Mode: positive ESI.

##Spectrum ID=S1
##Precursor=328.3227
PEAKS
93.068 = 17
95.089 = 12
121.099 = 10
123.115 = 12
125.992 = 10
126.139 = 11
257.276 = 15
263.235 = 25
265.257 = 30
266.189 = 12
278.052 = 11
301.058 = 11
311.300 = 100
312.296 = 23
Ion formula probably C20H42NO2+. Another ion of the same compound would help confirm this. Some main peaks are unassigned, so the spectrum may be mixed. Observed at 2.5 min.

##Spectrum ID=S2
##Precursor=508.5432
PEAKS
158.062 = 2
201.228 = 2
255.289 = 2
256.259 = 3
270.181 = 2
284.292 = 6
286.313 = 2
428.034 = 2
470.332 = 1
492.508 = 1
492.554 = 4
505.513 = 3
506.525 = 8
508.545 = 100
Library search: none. Tentative formulas, best first: C34H70NO+ (41% of fragment height). Observed at 13.4 min.

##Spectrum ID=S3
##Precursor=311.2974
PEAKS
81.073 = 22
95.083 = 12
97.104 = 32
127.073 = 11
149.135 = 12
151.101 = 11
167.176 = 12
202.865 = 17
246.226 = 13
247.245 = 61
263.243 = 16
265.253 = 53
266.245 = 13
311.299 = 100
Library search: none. Formula: undetermined. Neutral losses: C2H6O to 265.253. Observed at 8.5 min.

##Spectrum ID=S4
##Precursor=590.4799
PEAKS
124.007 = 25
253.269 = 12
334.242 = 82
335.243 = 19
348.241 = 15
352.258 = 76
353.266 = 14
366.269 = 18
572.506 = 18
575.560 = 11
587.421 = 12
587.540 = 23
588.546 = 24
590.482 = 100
Ion formula probably C33H68NO5S+. This scan alone may not settle the call. Observed at 12.1 min.

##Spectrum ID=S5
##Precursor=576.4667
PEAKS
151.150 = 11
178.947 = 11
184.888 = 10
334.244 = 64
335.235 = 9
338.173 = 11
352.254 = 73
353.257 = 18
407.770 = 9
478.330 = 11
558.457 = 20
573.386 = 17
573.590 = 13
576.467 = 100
Ion formula probably C32H66NO5S+. Observed at 10.6 min.
Ranked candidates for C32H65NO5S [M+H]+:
Sulfobacin B, CC(C)CCCCCCCCCCCC(=O)NC(CS(=O)(=O)O)C(O)CCCCCCCCCCCC(C)C (0.40)
other (0.60)
Peak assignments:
m/z 334.244 C17H36NO3S+
m/z 352.254 C17H38NO4S+
m/z 558.457 C32H64NO4S+
m/z 576.467 C32H66NO5S+ precursor

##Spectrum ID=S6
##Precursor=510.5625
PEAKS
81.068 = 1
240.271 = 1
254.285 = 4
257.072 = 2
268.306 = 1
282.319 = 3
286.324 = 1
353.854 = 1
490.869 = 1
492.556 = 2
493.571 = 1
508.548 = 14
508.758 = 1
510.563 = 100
Ion formula probably C34H72NO+. Observed at 14.0 min.

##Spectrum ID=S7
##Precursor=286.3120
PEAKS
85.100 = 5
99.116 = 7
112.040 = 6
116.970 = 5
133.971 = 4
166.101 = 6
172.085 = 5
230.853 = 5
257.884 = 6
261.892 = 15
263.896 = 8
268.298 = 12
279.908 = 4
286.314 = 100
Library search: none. Formula: undetermined. Fragments with one fitting formula: 99.116 C7H15+, 85.100 C6H13+. Observed at 13.1 min.

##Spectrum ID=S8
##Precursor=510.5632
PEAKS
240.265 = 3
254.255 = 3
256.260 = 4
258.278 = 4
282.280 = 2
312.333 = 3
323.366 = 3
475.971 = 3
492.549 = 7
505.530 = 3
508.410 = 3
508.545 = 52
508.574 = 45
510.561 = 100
The ion is C34H72NO+. This scan alone may not settle the call. Observed at 14.5 min.

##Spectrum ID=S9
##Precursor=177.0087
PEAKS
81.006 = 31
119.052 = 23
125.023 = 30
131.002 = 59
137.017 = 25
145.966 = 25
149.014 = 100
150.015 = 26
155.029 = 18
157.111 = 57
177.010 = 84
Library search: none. Formula: undetermined. Neutral losses: CO to 149.014, CH5N to 145.966, CH2O2 to 131.002. Observed at 3.2 min.

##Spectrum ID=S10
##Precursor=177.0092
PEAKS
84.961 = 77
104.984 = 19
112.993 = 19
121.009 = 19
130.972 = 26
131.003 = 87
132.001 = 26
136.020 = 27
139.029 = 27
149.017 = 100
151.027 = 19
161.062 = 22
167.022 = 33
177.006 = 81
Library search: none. Formula: undetermined. Neutral losses: CH2O2 to 131.003, CH2O2 + H2O to 112.993. Observed at 0.4 min.

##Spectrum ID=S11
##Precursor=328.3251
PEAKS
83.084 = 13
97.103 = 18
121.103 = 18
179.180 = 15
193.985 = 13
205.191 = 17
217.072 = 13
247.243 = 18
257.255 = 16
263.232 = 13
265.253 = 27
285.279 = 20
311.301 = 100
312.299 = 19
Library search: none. Formula: undetermined. Fragments with one fitting formula: 83.084 C6H11+. Observed at 3.7 min.

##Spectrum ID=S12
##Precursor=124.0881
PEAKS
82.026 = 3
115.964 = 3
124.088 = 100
The ion is C6H10N3+. This scan alone may not settle the call. Observed at 11.0 min.

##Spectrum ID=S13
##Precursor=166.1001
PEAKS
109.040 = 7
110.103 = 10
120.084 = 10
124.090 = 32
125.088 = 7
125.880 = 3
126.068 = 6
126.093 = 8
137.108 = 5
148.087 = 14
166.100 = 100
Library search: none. Formula: undetermined. Neutral losses: C2H2O to 124.090. Observed at 12.9 min.

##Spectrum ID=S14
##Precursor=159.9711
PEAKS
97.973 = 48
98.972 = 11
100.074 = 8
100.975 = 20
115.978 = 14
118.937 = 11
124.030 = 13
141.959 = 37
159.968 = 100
Likely inorganic or metal-containing ion. Observed at 0.3 min.

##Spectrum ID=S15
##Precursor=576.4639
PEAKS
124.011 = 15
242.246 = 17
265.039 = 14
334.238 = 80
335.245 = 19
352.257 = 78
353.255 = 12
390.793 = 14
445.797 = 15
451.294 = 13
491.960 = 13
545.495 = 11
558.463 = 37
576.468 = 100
[M+H]+ of C32H65NO5S; a weak lead is Sulfobacin B, CC(C)CCCCCCCCCCCC(=O)NC(CS(=O)(=O)O)C(O)CCCCCCCCCCCC(C)C or something close to it. Some main peaks are unassigned, so the spectrum may be mixed. Observed at 9.6 min.

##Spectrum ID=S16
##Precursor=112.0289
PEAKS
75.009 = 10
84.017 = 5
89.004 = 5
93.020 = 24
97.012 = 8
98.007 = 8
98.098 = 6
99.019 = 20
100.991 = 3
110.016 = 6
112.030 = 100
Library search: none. Formula: undetermined. Observed at 8.1 min.

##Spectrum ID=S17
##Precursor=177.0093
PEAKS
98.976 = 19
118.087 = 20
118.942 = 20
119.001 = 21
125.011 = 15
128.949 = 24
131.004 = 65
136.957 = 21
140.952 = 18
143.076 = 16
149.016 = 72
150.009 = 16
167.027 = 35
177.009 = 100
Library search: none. Formula: undetermined. Neutral losses: CH2O2 to 131.004. Observed at 1.1 min.

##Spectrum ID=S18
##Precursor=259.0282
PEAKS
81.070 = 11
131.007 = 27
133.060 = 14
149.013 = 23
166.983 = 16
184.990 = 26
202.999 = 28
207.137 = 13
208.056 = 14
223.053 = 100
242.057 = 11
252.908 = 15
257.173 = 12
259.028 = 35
Likely iron adduct ion: FeC9H15O5+. Observed at 4.1 min.

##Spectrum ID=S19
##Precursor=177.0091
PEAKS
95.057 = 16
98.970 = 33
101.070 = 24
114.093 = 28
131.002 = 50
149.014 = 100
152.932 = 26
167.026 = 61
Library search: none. Formula: undetermined. Neutral losses: CO to 149.014. Observed at 2.6 min.

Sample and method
MS platform: maXis
Run type: blank
Method: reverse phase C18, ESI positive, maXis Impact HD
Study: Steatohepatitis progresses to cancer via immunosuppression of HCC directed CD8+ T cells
